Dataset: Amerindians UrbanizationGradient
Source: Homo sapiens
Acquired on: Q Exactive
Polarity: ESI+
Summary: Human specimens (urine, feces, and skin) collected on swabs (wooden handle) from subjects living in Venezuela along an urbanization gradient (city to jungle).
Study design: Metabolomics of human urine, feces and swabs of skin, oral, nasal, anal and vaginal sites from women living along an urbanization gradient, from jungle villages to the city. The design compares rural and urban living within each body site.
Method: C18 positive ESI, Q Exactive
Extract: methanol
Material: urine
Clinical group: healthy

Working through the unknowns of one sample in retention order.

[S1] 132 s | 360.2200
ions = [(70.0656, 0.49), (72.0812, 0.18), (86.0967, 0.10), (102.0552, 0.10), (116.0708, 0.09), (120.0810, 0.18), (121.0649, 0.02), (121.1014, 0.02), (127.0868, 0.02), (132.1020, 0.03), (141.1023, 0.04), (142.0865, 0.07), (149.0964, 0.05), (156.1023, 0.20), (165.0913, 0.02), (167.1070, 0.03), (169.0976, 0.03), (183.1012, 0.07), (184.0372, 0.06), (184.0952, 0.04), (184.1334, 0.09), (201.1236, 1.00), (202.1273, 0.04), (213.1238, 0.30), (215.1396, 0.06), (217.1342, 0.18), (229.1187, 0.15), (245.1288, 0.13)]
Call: Fragments with one fitting formula: 120.0810 C8H10N+, 116.0708 C5H10NO2+, 102.0552 C4H8NO2+, 86.0967 C5H12N+, 72.0812 C4H10N+, 70.0656 C4H8N+. Formula: undetermined. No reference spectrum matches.

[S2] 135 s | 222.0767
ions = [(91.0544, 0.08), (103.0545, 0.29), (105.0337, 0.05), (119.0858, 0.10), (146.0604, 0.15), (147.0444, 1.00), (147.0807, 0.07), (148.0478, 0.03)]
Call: Likely formula C11H11NO4 ([M+H]+, ion C11H12NO4+). Likely class: Carboxylic acids and derivatives. Confidence 0.85.
Possible structures for C11H11NO4 [M+H]+ (probability): 2-[(4-acetylbenzoyl)amino]acetic acid, CC(=O)c1ccc(C(=O)NCC(=O)O)cc1 0.24; something else 0.76
Peak assignments: 147.0807 = C10H11O+; 147.0444 = C9H7O2+; 146.0604 = C9H8NO+; 119.0858 = C9H11+; 105.0337 = C7H5O+; 103.0545 = C8H7+; 91.0544 = C7H7+

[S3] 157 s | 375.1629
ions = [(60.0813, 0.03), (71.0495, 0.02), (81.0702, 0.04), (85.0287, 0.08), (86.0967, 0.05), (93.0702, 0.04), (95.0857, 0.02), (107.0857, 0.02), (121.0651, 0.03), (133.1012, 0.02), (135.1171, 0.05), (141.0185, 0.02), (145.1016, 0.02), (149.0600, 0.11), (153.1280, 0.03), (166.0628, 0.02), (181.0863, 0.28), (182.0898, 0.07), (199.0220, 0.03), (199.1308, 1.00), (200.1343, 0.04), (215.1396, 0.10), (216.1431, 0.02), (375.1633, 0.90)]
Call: Losses from the precursor: C6H8O6 to 199.1308. Fragments with one fitting formula: 135.1171 C10H15+, 85.0287 C4H5O2+. Formula: undetermined. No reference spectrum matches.

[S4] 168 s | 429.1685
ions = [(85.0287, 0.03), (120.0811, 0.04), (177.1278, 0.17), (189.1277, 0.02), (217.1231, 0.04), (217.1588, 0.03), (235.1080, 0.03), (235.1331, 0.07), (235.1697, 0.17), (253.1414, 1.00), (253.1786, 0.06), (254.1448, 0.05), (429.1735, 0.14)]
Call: Tentative formulas, best first: C19H29N2O7S+ (score 0.10, explains 100%). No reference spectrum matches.

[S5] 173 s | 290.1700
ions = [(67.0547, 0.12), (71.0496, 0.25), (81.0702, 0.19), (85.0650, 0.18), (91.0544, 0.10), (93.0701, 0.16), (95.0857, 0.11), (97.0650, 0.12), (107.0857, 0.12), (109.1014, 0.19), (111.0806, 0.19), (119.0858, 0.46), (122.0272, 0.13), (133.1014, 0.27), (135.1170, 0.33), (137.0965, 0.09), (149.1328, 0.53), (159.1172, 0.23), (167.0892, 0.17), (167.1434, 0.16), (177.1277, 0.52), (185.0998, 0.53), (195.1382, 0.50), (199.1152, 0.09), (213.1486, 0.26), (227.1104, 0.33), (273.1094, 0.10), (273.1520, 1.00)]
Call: Fragments with one fitting formula: 159.1172 C12H15+, 149.1328 C11H17+, 135.1170 C10H15+, 133.1014 C10H13+, 119.0858 C9H11+, 109.1014 C8H13+, 107.0857 C8H11+, 95.0857 C7H11+, 93.0701 C7H9+, 91.0544 C7H7+, 81.0702 C6H9+, 67.0547 C5H7+. Formula: undetermined. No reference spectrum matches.

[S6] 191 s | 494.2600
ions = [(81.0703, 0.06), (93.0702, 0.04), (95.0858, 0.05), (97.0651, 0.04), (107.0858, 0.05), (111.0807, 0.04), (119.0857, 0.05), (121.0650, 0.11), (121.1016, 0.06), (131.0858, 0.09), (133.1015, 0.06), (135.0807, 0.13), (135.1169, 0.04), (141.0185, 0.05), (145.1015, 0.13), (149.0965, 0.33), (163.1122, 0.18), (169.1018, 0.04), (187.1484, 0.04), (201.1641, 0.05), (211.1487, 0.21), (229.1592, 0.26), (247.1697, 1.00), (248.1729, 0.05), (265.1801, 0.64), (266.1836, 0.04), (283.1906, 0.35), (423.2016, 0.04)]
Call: Ion formula probably C22H40NO11+. Confidence 0.64.
Peak assignments: 283.1906 = C16H27O4+; 265.1801 = C16H25O3+; 247.1697 = C16H23O2+; 229.1592 = C16H21O+; 211.1487 = C16H19+; 201.1641 = C15H21+; 187.1484 = C14H19+; 163.1122 = C11H15O+; 149.0965 = C10H13O+; 145.1015 = C11H13+; 141.0185 = C6H5O4+; 135.1169 = C10H15+; 135.0807 = C9H11O+; 133.1015 = C10H13+; 131.0858 = C10H11+; 121.1016 = C9H13+; 121.0650 = C8H9O+; 119.0857 = C9H11+; 107.0858 = C8H11+; 95.0858 = C7H11+; 93.0702 = C7H9+; 81.0703 = C6H9+

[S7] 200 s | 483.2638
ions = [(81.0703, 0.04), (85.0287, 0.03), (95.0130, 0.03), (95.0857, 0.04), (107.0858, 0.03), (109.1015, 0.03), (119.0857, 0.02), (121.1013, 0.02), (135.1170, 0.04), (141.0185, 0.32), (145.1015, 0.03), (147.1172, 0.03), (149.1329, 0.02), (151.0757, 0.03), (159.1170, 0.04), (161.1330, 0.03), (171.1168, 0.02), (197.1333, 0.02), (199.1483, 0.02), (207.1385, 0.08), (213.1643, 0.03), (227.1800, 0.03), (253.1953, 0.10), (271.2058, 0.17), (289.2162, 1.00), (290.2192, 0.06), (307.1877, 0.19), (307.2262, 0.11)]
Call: Ion formula probably C25H39O9+. Confidence 0.57.
Possible structures for C25H38O9 [M+H]+ (probability): 11-beta-hydroxyandrosterone-3-glucuronide, CC12CC(O)C3C(CCC4CC(OC5OC(C(=O)O)C(O)C(O)C5O)CCC43C)C1CCC2=O 0.40; something else 0.60
Peak assignments: 307.2262 = C19H31O3+; 289.2162 = C19H29O2+; 271.2058 = C19H27O+; 253.1953 = C19H25+; 207.1385 = C13H19O2+; 141.0185 = C6H5O4+

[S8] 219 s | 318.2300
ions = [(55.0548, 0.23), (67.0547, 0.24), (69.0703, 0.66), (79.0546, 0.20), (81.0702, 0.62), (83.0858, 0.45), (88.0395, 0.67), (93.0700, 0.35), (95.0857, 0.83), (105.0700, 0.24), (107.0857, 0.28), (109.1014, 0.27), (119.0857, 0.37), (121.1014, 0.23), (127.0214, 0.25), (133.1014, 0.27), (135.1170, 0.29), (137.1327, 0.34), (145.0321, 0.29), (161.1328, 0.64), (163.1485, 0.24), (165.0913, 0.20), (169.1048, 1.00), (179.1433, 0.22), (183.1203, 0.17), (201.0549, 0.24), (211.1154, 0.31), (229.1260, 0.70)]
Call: Fragments with one fitting formula: 137.1327 C10H17+, 109.1014 C8H13+, 107.0857 C8H11+, 105.0700 C8H9+, 95.0857 C7H11+, 93.0700 C7H9+, 88.0395 C3H6NO2+, 83.0858 C6H11+, 81.0702 C6H9+, 79.0546 C6H7+, 69.0703 C5H9+, 67.0547 C5H7+, 55.0548 C4H7+. Formula: undetermined. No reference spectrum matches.

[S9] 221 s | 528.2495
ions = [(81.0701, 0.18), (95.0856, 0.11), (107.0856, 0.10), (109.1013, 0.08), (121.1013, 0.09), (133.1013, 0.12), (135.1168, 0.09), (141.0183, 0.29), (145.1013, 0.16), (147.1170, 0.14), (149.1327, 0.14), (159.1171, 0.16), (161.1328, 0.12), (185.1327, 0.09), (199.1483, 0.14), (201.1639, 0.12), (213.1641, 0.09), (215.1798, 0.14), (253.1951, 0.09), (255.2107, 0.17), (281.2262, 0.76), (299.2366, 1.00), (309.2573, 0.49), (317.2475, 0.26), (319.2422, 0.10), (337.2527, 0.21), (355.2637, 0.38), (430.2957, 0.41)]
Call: Fragments with one fitting formula: 161.1328 C12H17+, 159.1171 C12H15+, 149.1327 C11H17+, 147.1170 C11H15+, 145.1013 C11H13+, 135.1168 C10H15+, 133.1013 C10H13+, 121.1013 C9H13+, 109.1013 C8H13+, 107.0856 C8H11+, 95.0856 C7H11+, 81.0701 C6H9+. Formula: undetermined. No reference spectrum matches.

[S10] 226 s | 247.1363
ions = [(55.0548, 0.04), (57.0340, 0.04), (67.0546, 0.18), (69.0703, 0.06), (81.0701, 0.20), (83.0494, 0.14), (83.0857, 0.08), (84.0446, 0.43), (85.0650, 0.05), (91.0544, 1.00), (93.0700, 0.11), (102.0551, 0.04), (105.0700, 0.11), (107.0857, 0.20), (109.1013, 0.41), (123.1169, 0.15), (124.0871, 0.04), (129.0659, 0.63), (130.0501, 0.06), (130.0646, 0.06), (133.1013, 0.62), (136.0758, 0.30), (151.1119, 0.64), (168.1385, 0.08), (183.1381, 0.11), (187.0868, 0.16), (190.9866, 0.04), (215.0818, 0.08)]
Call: Fragments with one fitting formula: 123.1169 C9H15+, 109.1013 C8H13+, 83.0857 C6H11+, 81.0701 C6H9+, 69.0703 C5H9+, 67.0546 C5H7+. Formula: undetermined. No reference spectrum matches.

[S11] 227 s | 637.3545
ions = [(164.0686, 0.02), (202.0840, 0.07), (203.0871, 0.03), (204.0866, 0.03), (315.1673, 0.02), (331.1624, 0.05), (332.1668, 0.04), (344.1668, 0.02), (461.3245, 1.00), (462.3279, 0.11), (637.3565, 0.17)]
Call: Ion formula probably C32H54NaO11+. Likely class: Steroids and steroid derivatives. Confidence 0.70.
Peak assignments: 637.3565 = precursor; 461.3245 = C26H46NaO5+; 331.1624 = C12H27O10+

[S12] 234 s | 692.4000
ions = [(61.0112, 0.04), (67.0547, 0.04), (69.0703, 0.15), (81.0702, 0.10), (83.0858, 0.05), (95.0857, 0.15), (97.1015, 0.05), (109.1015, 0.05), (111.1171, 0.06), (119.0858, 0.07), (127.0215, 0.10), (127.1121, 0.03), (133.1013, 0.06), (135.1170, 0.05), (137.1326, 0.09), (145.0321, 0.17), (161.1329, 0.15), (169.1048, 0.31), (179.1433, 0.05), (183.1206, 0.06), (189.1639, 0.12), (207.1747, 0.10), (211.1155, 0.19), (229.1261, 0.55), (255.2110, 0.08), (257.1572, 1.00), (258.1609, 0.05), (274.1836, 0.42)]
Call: Fragments with one fitting formula: 161.1329 C12H17+, 137.1326 C10H17+, 133.1013 C10H13+, 119.0858 C9H11+, 111.1171 C8H15+, 109.1015 C8H13+, 97.1015 C7H13+, 95.0857 C7H11+, 81.0702 C6H9+, 69.0703 C5H9+. Formula: undetermined. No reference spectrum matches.

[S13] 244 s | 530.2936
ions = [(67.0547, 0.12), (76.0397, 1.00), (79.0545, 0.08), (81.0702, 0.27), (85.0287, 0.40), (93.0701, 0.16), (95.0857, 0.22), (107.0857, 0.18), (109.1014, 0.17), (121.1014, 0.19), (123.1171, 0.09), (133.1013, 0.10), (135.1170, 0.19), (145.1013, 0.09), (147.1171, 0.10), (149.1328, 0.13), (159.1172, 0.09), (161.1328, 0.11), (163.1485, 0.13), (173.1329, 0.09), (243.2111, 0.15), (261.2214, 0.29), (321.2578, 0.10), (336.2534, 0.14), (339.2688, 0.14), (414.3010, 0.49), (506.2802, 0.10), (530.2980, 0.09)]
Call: Ion formula probably C24H45NNaO10+. This ion alone may not settle the call. Confidence 0.84.
Peak assignments: 530.2980 = precursor; 261.2214 = C18H29O+; 243.2111 = C18H27+; 173.1329 = C13H17+; 163.1485 = C12H19+; 161.1328 = C12H17+; 159.1172 = C12H15+; 149.1328 = C11H17+; 147.1171 = C11H15+; 145.1013 = C11H13+; 135.1170 = C10H15+; 133.1013 = C10H13+; 123.1171 = C9H15+; 121.1014 = C9H13+; 109.1014 = C8H13+; 107.0857 = C8H11+; 95.0857 = C7H11+; 93.0701 = C7H9+; 85.0287 = C4H5O2+; 81.0702 = C6H9+; 79.0545 = C6H7+; 76.0397 = C2H6NO2+; 67.0547 = C5H7+

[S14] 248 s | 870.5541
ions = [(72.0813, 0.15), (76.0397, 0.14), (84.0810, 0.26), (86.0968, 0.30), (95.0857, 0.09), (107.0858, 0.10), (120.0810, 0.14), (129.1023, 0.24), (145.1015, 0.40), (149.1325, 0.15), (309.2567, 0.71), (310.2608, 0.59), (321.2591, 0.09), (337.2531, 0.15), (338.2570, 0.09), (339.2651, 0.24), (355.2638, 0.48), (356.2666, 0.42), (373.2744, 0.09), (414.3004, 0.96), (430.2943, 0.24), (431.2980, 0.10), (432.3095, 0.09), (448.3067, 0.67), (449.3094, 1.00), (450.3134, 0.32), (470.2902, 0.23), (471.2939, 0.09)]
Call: Fragments with one fitting formula: 149.1325 C11H17+, 145.1015 C11H13+, 120.0810 C8H10N+, 107.0858 C8H11+, 95.0857 C7H11+, 86.0968 C5H12N+, 84.0810 C5H10N+, 76.0397 C2H6NO2+, 72.0813 C4H10N+. Formula: undetermined. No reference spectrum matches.

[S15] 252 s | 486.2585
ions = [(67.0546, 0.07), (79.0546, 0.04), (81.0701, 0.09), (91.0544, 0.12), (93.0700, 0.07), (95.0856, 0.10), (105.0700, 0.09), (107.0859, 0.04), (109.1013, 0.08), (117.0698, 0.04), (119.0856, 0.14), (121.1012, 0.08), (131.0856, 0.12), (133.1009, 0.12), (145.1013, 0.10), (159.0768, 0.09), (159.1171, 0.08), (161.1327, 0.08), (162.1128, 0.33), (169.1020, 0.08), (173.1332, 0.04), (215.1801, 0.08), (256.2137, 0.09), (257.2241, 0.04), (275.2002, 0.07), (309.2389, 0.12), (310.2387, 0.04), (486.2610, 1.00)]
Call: Fragments with one fitting formula: 173.1332 C13H17+, 169.1020 C13H13+, 161.1327 C12H17+, 159.1171 C12H15+, 145.1013 C11H13+, 133.1009 C10H13+, 131.0856 C10H11+, 121.1012 C9H13+, 119.0856 C9H11+, 117.0698 C9H9+, 109.1013 C8H13+, 107.0859 C8H11+, 105.0700 C8H9+, 95.0856 C7H11+, 93.0700 C7H9+, 91.0544 C7H7+, 81.0701 C6H9+, 79.0546 C6H7+, 67.0546 C5H7+. Formula: undetermined. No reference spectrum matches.

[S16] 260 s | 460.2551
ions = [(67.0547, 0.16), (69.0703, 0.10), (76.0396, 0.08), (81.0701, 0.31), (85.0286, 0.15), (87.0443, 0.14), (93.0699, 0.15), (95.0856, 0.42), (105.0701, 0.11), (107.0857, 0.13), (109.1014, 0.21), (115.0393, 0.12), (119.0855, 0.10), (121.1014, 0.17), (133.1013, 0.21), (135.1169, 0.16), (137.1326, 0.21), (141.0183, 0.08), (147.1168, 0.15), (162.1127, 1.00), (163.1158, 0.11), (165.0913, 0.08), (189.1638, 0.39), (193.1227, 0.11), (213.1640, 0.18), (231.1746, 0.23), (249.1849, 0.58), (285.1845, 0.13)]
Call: The ion is C22H38NO9+. This scan alone may not settle the call. Confidence 0.95.
Peak assignments: 285.1845 = C19H25O2+; 249.1849 = C16H25O2+; 231.1746 = C16H23O+; 213.1640 = C16H21+; 193.1227 = C12H17O2+; 189.1638 = C14H21+; 165.0913 = C10H13O2+; 162.1127 = C7H16NO3+; 147.1168 = C11H15+; 141.0183 = C6H5O4+; 137.1326 = C10H17+; 135.1169 = C10H15+; 133.1013 = C10H13+; 121.1014 = C9H13+; 119.0855 = C9H11+; 115.0393 = C5H7O3+; 109.1014 = C8H13+; 107.0857 = C8H11+; 105.0701 = C8H9+; 95.0856 = C7H11+; 93.0699 = C7H9+; 87.0443 = C4H7O2+; 85.0286 = C4H5O2+; 81.0701 = C6H9+; 69.0703 = C5H9+; 67.0547 = C5H7+

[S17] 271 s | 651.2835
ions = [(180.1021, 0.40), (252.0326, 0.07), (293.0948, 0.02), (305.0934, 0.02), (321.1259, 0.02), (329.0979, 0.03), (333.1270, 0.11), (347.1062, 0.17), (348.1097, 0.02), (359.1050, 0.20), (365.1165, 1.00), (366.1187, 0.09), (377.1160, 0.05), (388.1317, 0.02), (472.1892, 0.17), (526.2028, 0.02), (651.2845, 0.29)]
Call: Tentative formulas, best first: C40H40N2NaO5+ (score 0.20, explains 98%). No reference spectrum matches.

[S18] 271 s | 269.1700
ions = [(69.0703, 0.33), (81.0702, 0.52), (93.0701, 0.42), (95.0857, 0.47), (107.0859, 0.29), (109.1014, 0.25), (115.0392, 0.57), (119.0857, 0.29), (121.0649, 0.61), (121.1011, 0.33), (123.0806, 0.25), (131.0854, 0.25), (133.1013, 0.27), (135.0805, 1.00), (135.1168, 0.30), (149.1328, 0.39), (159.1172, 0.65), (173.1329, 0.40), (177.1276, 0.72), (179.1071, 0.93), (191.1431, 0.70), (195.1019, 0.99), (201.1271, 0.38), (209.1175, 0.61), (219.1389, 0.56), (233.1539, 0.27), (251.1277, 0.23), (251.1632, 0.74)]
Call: Fragments with one fitting formula: 149.1328 C11H17+, 135.1168 C10H15+, 133.1013 C10H13+, 121.1011 C9H13+, 119.0857 C9H11+, 109.1014 C8H13+, 107.0859 C8H11+, 95.0857 C7H11+, 93.0701 C7H9+, 81.0702 C6H9+, 69.0703 C5H9+. Formula: undetermined. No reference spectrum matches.

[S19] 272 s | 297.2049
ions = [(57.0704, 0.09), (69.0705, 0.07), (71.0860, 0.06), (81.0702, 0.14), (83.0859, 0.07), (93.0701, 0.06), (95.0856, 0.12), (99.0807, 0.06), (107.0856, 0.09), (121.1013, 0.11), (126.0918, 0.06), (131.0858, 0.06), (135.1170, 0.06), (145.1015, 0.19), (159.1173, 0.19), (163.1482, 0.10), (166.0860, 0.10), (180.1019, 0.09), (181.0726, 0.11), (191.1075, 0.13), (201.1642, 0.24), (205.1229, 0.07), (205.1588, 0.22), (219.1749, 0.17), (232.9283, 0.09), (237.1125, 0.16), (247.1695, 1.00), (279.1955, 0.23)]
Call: Likely formula C17H28O4 ([M+H]+, ion C17H29O4+). Confidence 0.89.
Peak assignments: 279.1955 = C17H27O3+; 247.1695 = C16H23O2+; 219.1749 = C15H23O+; 205.1588 = C14H21O+; 201.1642 = C15H21+; 163.1482 = C12H19+; 159.1173 = C12H15+; 145.1015 = C11H13+; 135.1170 = C10H15+; 131.0858 = C10H11+; 121.1013 = C9H13+; 107.0856 = C8H11+; 99.0807 = C6H11O+; 95.0856 = C7H11+; 93.0701 = C7H9+; 83.0859 = C6H11+; 81.0702 = C6H9+; 71.0860 = C5H11+; 69.0705 = C5H9+; 57.0704 = C4H9+
